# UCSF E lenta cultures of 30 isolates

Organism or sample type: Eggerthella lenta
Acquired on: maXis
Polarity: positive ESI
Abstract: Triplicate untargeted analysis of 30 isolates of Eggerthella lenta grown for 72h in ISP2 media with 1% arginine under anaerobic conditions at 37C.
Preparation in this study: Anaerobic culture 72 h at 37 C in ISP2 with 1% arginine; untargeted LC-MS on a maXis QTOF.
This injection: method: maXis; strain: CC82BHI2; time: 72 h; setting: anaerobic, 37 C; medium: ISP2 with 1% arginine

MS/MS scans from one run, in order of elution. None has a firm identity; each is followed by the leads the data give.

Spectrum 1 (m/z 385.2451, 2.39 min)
84.0447 , 16 C4H6NO+
84.0812 , 69 C5H10N+
86.0965 , 100 C5H12N+
110.0721 , 49 C5H8N3+
120.0810 , 28 C8H10N+
129.1024 , 52 C6H13N2O+
136.0765 , 28 C8H10NO+
169.1329 , 21 C9H17N2O+
175.1211 , 16
183.1499 , 23 C10H19N2O+
197.1299 , 29 C10H17N2O2+
211.1439 , 19 C11H19N2O2+
286.1774 , 57 C13H24N3O4+ (C5H9NO lost)
385.2448 , 37 C18H33N4O5+ (precursor)
C18H33N4O5+; most likely C18H32N4O5 as [M+H]+. No structure assigned. Confidence 0.86.

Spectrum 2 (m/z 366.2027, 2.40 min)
84.0808 , 45 C5H10N+
86.0967 , 100 C5H12N+
110.0711 , 34 C5H8N3+
116.0712 , 10 C5H10NO2+
120.0810 , 57 C8H10N+
129.1024 , 53 C6H13N2O+
136.0768 , 13 C8H10NO+
147.1128 , 12 C6H15N2O2+
157.1346 , 21 C8H17N2O+
159.0939 , 12
169.1328 , 11 C9H17N2O+
201.1227 , 26 C9H17N2O3+
233.1658 , 20 C14H21N2O+
349.1747 , 10 C18H25N2O5+ (NH3 lost)
Tentatively Leu-Phe-Ser, CC(C)CC(N)C(=O)NC(Cc1ccccc1)C(=O)NC(CO)C(=O)O or a related isomer (C18H27N3O5, [M+H]+). Likely class: Polypeptides. Confidence 0.51.

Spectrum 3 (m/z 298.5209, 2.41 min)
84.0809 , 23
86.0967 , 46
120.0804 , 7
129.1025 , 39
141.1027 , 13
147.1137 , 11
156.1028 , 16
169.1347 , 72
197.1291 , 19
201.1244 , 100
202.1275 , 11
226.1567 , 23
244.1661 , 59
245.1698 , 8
Fragments with one fitting formula: 86.0967 C5H12N+, 84.0809 C5H10N+. Possible markers: 86.0967 (leucine or isoleucine immonium), 84.0809 (lysine or pipecolate immonium). No formula scored well. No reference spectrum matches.
